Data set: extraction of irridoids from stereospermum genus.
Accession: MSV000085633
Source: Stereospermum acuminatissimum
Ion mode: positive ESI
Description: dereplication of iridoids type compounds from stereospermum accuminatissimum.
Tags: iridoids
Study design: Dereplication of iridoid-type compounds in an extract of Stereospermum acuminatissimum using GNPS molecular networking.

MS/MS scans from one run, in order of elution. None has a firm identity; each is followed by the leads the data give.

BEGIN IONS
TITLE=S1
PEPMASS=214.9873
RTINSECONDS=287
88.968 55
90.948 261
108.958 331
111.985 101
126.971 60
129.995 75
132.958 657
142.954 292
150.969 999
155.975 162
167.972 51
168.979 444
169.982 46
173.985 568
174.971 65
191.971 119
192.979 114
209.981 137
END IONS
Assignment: Likely inorganic or metal-containing ion. (p = 0.80)

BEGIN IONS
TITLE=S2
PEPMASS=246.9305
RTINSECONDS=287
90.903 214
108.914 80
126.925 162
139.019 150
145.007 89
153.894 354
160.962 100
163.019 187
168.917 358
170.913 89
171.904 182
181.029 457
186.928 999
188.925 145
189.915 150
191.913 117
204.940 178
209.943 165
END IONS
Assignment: Likely inorganic or metal-containing ion. (p = 0.80)

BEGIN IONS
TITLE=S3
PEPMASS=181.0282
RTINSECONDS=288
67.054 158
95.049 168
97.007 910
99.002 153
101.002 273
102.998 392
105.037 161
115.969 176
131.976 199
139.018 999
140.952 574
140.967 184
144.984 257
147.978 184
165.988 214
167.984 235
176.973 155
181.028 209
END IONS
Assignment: Losses from the precursor: C2H2O to 139.018.
